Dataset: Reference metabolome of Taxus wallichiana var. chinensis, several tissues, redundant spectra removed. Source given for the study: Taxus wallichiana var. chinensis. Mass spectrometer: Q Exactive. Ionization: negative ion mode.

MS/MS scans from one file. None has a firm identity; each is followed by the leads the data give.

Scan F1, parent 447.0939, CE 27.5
59.014 [6.30%] (C2H3O2-)
71.014 [2.50%]
75.009 [17.10%] (C2H3O3-)
89.024 [5.60%] (C3H5O3-)
105.997 [2.60%]
123.045 [22.30%] (C7H7O2-)
125.024 [3.00%]
128.035 [9.10%]
135.030 [40.21%] (C4H7O5-)
149.025 [19.60%] (C8H5O3-)
153.056 [47.51%] (C8H9O3-)
163.003 [6.20%]
175.018 [3.40%]
176.012 [15.00%]
177.019 [100.00%] (C9H5O4-)
178.999 [3.20%]
190.999 [2.60%]
204.006 [3.40%]
267.067 [2.50%]
304.062 [19.10%]
311.022 [2.90%]
311.057 [63.72%] (C17H11O6-)
Interpretation: Tentative composition C21H19O11-. Estimated probability 0.89.

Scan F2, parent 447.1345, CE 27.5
62.037 [0.50%]
78.959 [11.70%] (O3P-)
88.084 [0.60%]
96.969 [0.60%] (H2O4P-)
149.001 [9.00%] (C4H6O4P-)
154.849 [0.70%]
158.926 [0.60%]
179.011 [1.30%] (C5H8O5P-)
205.253 [0.60%]
258.154 [0.60%]
417.121 [1.20%]
424.663 [0.70%]
432.213 [0.60%]
447.135 [100.00%] (precursor)
Interpretation: Tentative composition C19H29O8P2-. Estimated probability 0.57.
Chance of each structure for C19H30O8P2 [M-H]-: 0.47 CC(C)(C)c1ccc(OP2(=O)OCC3(COP(=O)(O)OC3)CO2)c(C(C)(C)C)c1; 0.53 none of these

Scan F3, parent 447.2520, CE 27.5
78.959 [5.70%] (O3P-)
110.985 [7.30%] (CH4O4P-)
167.012 [6.60%] (C4H8O5P-)
185.022 [3.20%]
279.233 [100.00%] (C18H31O2-)
447.252 [36.79%] (precursor)
Interpretation: [M-H]- of C22H41O7P; a weak lead is CCCCCC=CCC=CCCCCCCCC(=O)OCC(O)COP(=O)(O)OC or something close to it. Class: Glycerophospholipids. Estimated probability 0.56.
Chance of each structure for C22H41O7P [M-H]-: 0.56 CCCCCC=CCC=CCCCCCCCC(=O)OCC(O)COP(=O)(O)OC; 0.06 CCCCCC=CCC=CCCCCCCCC(=O)OC(CO)COP(=O)(O)OC (in silico); 0.38 none of these

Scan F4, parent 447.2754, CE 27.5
133.029 [5.10%] (C8H5O2-)
134.037 [12.70%] (C8H6O2-•)
135.045 [3.30%]
137.024 [3.20%]
148.053 [4.20%]
160.017 [31.40%]
161.024 [6.60%] (C9H5O3-)
161.060 [3.50%]
162.032 [3.80%]
175.040 [93.70%] (C10H7O3-)
178.027 [3.70%]
179.035 [3.50%]
193.050 [8.00%] (C10H9O4-)
271.228 [17.20%] (C16H31O3-)
279.233 [7.30%] (C18H31O2-)
331.192 [2.80%]
345.207 [5.70%] (C21H29O4-)
347.258 [3.20%]
415.249 [11.70%] (C25H35O5-)
447.276 [100.00%] (precursor)
Interpretation: [M-H]- of C26H40O6; probably 16-feruloyloxypalmitic acid, COc1cc(C=CC(=O)OCCCCCCCCCCCCCCCC(=O)O)ccc1O or a near isomer. Class: Cinnamic acids and derivatives. Estimated probability 0.72.
Chance of each structure for C26H40O6 [M-H]-: 0.72 16-feruloyloxypalmitic acid, COc1cc(C=CC(=O)OCCCCCCCCCCCCCCCC(=O)O)ccc1O; 0.28 none of these

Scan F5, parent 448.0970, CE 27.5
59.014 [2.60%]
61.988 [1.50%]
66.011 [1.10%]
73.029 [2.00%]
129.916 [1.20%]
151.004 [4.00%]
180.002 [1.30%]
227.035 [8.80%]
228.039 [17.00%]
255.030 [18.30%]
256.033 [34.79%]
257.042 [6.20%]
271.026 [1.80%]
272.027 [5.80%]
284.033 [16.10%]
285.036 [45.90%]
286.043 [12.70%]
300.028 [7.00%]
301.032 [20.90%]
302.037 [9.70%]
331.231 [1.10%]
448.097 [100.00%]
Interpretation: Neutral losses: C6H10O5 to 286.043. Fragments with one fitting formula: 59.014 C2H3O2-. No confident formula. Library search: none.

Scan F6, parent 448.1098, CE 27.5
154.015 [100.00%] (C6H4NO4-)
448.110 [33.69%] (precursor)
Interpretation: Tentative composition C17H22NO13-. Estimated probability 0.79.

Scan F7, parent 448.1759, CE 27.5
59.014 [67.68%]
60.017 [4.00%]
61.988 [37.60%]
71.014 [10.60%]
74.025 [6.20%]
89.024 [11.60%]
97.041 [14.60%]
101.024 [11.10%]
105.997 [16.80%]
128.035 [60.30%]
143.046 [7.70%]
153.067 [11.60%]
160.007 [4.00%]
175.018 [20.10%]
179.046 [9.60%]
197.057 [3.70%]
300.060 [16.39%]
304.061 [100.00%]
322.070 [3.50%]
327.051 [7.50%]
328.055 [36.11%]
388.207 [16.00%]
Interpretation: Fragments with one fitting formula: 153.067 C7H9N2O2-, 143.046 C5H7N2O3-, 128.035 C5H6NO3-, 101.024 C4H5O3-, 97.041 C4H5N2O-, 89.024 C3H5O3-, 74.025 C2H4NO2-, 71.014 C3H3O2-, 59.014 C2H3O2-. Ranked ion formulas (unconfirmed): C18H30N3O8S- (score 0.49, explains 81%). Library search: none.

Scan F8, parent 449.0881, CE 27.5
153.019 [4.10%] (C7H5O4-)
167.035 [9.00%] (C8H7O4-)
243.030 [3.40%] (C13H7O5-)
268.038 [4.20%] (C15H8O5-•)
271.026 [6.00%]
281.045 [4.50%] (C16H9O5-)
282.017 [4.40%]
285.004 [3.90%]
295.060 [4.80%]
300.027 [4.60%] (C15H8O7-•)
307.062 [3.80%] (C18H11O5-)
313.036 [3.70%] (C16H9O7-)
319.064 [4.90%]
341.030 [7.90%] (C17H9O8-)
347.057 [6.60%] (C20H11O6-)
363.052 [4.60%] (C20H11O7-)
374.044 [3.80%]
375.051 [5.40%] (C21H11O7-)
391.047 [3.80%] (C21H11O8-)
402.039 [4.10%]
403.046 [6.80%]
449.089 [100.00%] (precursor)
Interpretation: Tentative composition C24H17O9-. Estimated probability 0.84.

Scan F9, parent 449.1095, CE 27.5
59.014 [14.79%] (C2H3O2-)
65.003 [2.90%]
71.014 [2.60%]
83.014 [6.20%] (C4H3O2-)
107.014 [14.60%]
125.024 [12.30%] (C6H5O3-)
135.045 [2.70%]
151.004 [43.09%]
152.012 [26.90%] (C7H4O4-•)
178.999 [32.40%]
180.006 [13.79%]
225.055 [2.50%]
259.061 [8.80%] (C14H11O5-)
269.046 [100.00%] (C15H9O5-)
287.056 [6.30%] (C15H11O6-)
389.218 [3.20%]
449.110 [96.29%] (precursor)
Interpretation: [M-H]- of C21H22O11; a weak lead is O=C1c2c(O)cc(O)cc2OC(c2ccc(O)cc2)C1OC1OC(CO)C(O)C(O)C1O or something close to it. Class: Flavonoids. Estimated probability 0.51.
Chance of each structure for C21H22O11 [M-H]-: 0.38 O=C1c2c(O)cc(O)cc2OC(c2ccc(O)cc2)C1OC1OC(CO)C(O)C(O)C1O; 0.62 none of these

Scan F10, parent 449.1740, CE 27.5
59.014 [89.41%] (C2H3O2-)
161.024 [100.00%] (C9H5O3-)
167.122 [40.46%]
274.199 [53.58%]
348.929 [41.40%]
385.442 [46.44%]
Interpretation: Tentative composition C24H30ClO6-. Estimated probability 0.52.

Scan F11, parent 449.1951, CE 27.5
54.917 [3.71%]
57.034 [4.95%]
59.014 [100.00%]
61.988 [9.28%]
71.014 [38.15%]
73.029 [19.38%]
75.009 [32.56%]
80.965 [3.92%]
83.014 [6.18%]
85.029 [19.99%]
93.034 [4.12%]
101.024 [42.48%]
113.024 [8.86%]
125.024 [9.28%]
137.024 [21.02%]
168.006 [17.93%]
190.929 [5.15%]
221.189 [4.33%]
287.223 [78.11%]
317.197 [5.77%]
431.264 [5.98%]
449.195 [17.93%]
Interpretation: Fragments with one fitting formula: 137.024 C7H5O3-, 125.024 C6H5O3-, 101.024 C4H5O3-, 85.029 C4H5O2-, 83.014 C4H3O2-, 75.009 C2H3O3-, 73.029 C3H5O2-, 71.014 C3H3O2-, 59.014 C2H3O2-. Possible markers: 137.024 (hydroxybenzoate). Ranked ion formulas (unconfirmed): C21H34ClO8- (score 0.09, explains 77%). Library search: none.

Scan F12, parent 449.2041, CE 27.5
59.014 [100.00%] (C2H3O2-)
71.014 [66.31%] (C3H3O2-)
73.029 [17.20%] (C3H5O2-)
85.029 [18.99%] (C4H5O2-)
87.009 [5.20%] (C3H3O3-)
89.025 [80.91%] (C3H5O3-)
95.014 [5.10%] (C5H3O2-)
101.024 [65.19%] (C4H5O3-)
113.024 [30.00%] (C5H5O3-)
119.035 [27.49%] (C4H7O4-)
119.050 [13.20%] (C8H7O-)
121.030 [38.79%] (C7H5O2-)
125.024 [17.40%] (C6H5O3-)
131.035 [7.60%] (C5H7O4-)
135.046 [17.60%] (C8H7O2-)
137.024 [4.90%] (C7H5O3-)
147.045 [11.20%] (C9H7O2-)
161.045 [20.50%] (C6H9O5-)
179.056 [46.19%] (C6H11O6-)
221.067 [16.00%] (C8H13O7-)
287.093 [9.50%]
449.198 [18.40%] (precursor)
Interpretation: C20H33O11-; most likely C20H34O11 as [M-H]-. No structure assigned. Estimated probability 0.76.

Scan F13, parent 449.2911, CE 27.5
59.014 [4.10%] (C2H3O2-)
71.005 [4.00%]
81.035 [5.30%] (C5H5O-)
120.003 [3.40%]
125.025 [5.50%] (C6H5O3-)
387.288 [4.30%]
405.300 [6.30%] (C25H41O4-)
449.292 [100.00%] (precursor)
Interpretation: Tentative composition C26H41O6-. Estimated probability 0.87.
Chance of each structure for C26H42O6 [M-H]-: 0.20 CC(CC(C(=O)O)C(=O)O)C1CCC2C3C(O)C(C)C4CC(O)CCC4(C)C3CCC12C; 0.05 CCC1C(O)C2C3CCC(CCC(C(=O)O)C(=O)O)C3(C)CCC2C2(C)CCC(O)CC12; 0.05 CC(CC(C(=O)O)C(=O)O)C1CCC2C3CCC4(C)CC(O)CCC4(C)C3CC(O)C12C; 0.03 CC(=O)C1CC(O)CC2CC(O)C3C(CC(O)C4(C)C(C(C)CCC(=O)O)CCC34)C21C; 0.67 none of these

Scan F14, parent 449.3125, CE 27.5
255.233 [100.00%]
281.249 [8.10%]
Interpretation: Ranked ion formulas (unconfirmed): C23H45O8- (score 0.72, explains 78%). Assuming C23H45O8-: fragments: 281.249 C18H33O2-, 255.233 C16H31O2-. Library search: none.

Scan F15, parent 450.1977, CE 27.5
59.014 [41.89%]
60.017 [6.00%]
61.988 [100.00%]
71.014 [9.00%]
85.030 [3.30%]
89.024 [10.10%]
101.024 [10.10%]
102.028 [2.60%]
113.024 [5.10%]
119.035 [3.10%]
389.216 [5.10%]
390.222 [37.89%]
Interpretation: Fragments with one fitting formula: 113.024 C5H5O3-, 101.024 C4H5O3-, 89.024 C3H5O3-, 71.014 C3H3O2-, 59.014 C2H3O2-. No confident formula. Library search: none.

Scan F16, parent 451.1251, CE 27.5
59.014 [7.70%] (C2H3O2-)
109.029 [23.30%] (C6H5O2-)
111.009 [10.80%] (C5H3O3-)
123.045 [12.30%] (C7H7O2-)
125.024 [27.29%] (C6H5O3-)
137.024 [33.01%] (C7H5O3-)
139.040 [7.40%] (C7H7O3-)
149.024 [11.20%] (C8H5O3-)
151.004 [9.40%]
151.040 [19.30%] (C8H7O3-)
161.061 [7.40%] (C10H9O2-)
165.019 [15.41%] (C8H5O4-)
179.035 [17.30%] (C9H7O4-)
187.041 [7.60%] (C11H7O3-)
188.048 [7.80%]
191.056 [11.50%] (C7H11O6-)
203.072 [31.59%] (C12H11O3-)
205.051 [18.40%] (C11H9O4-)
221.082 [11.30%] (C12H13O4-)
245.082 [53.32%] (C14H13O4-)
289.072 [93.51%] (C15H13O6-)
451.126 [100.00%] (precursor)
Interpretation: [M-H]- of C21H24O11; a weak lead is Catechin 7-O-glucopyranoside, OCC1OC(Oc2cc(O)c3c(c2)OC(c2ccc(O)c(O)c2)C(O)C3)C(O)C(O)C1O or something close to it. Class: Flavonoids. Estimated probability 0.52.
Chance of each structure for C21H24O11 [M-H]-: 0.42 Catechin 7-O-glucopyranoside, OCC1OC(Oc2cc(O)c3c(c2)OC(c2ccc(O)c(O)c2)C(O)C3)C(O)C(O)C1O; 0.13 Catechin-5-O-glucoside, OCC1OC(Oc2cc(O)cc3c2CC(O)C(c2ccc(O)c(O)c2)O3)C(O)C(O)C1O; 0.05 Catechin 4'-O-glucopyranoside, OCC1OC(Oc2ccc(C3Oc4cc(O)cc(O)c4CC3O)cc2O)C(O)C(O)C1O; 0.04 Catechin 3'-glucoside, OCC1OC(Oc2cc(C3Oc4cc(O)cc(O)c4CC3O)ccc2O)C(O)C(O)C1O; 0.03 OCC1OC(CO)(OC2Cc3c(O)cc(O)cc3OC2c2ccc(O)c(O)c2)C(O)C1O; 0.33 none of these

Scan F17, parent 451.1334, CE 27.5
59.014 [1.50%]
74.025 [3.70%] (C2H4NO2-)
100.004 [4.20%] (C3H2NO3-)
317.143 [3.30%]
319.156 [1.50%]
320.075 [29.59%] (C19H14NO2S-)
323.110 [1.70%]
324.106 [7.70%] (C19H18NO2S-)
334.092 [11.20%]
335.099 [54.98%] (C20H17NO2S-•)
350.122 [74.61%] (C21H20NO2S-)
359.141 [4.00%] (C22H19N2O3-)
377.097 [3.80%] (C21H17N2O3S-)
392.121 [12.50%] (C22H20N2O3S-•)
407.144 [9.20%] (C23H23N2O3S-)
451.134 [100.00%] (precursor)
Interpretation: C24H23N2O5S-; most likely C24H24N2O5S as [M-H]-. No structure assigned. Estimated probability 0.74.
Chance of each structure for C24H24N2O5S [M-H]-: 0.05 Cc1ccc(C2=CCC(Cn3c4c(c(O)c(C(=O)NCC(=O)O)c3=O)CSC4)C=C2)cc1; 0.04 CC1C=CC(c2ccc(Cn3c4c(c(O)c(C(=O)NCC(=O)O)c3=O)CSC4)cc2)=CC1; 0.03 COc1ccc(NC(=O)c2ccc3c(SCC(=O)O)c4c(nc3c2)CCCC4)c(OC)c1; 0.03 CC(C)N(C(=O)c1ccc(CO)cc1)c1cc(-c2ccccc2)sc1C(=O)NCC(=O)O (in silico); 0.85 none of these

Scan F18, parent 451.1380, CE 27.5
59.014 [51.61%] (C2H3O2-)
71.014 [18.99%] (C3H3O2-)
89.024 [35.50%] (C3H5O3-)
101.024 [30.00%] (C4H5O3-)
113.025 [6.20%] (C5H5O3-)
119.035 [9.50%] (C4H7O4-)
149.045 [8.00%] (C5H9O5-)
167.035 [29.20%] (C8H7O4-)
209.045 [19.70%] (C10H9O5-)
331.081 [33.69%] (C11H20ClO9-)
415.161 [42.50%] (C19H27O10-)
451.139 [100.00%] (precursor)
Interpretation: Tentative composition C19H28ClO10-. Estimated probability 0.81.

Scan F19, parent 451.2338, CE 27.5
57.034 [4.30%] (C3H5O-)
125.024 [100.00%] (C6H5O3-)
451.238 [9.70%] (precursor)
Interpretation: C24H35O8-; most likely C24H36O8 as [M-H]-. No structure assigned. Estimated probability 0.79.

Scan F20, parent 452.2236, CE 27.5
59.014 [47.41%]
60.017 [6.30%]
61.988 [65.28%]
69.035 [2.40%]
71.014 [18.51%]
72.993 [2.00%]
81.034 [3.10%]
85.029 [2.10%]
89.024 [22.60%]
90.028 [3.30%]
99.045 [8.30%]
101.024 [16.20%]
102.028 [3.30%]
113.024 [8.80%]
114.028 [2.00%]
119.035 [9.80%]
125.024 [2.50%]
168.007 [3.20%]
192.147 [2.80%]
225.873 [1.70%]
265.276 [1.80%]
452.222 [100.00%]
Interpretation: Ranked ion formulas (unconfirmed): C30H30NO3- (score 0.86, explains 73%). Assuming C30H30NO3-: fragment formulas: 113.024 C5H5O3-, 101.024 C4H5O3-, 99.045 C5H7O2-, 89.024 C3H5O3-, 81.034 C5H5O-, 71.014 C3H3O2-, 59.014 C2H3O2-. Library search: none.

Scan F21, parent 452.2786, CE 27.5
78.959 [3.80%]
255.233 [100.00%] (C16H31O2-)
452.279 [24.10%] (precursor)
Interpretation: Probably LPE 16:0, C21H44NO7P, as [M-H]-. Estimated probability 0.83.

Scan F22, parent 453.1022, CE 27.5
59.014 [2.50%]
78.959 [69.48%] (O3P-)
96.970 [100.00%] (H2O4P-)
110.985 [48.39%] (CH4O4P-)
341.109 [2.70%]
453.101 [8.50%] (precursor)
Interpretation: Tentative composition C13H26O15P-. Estimated probability 0.69.
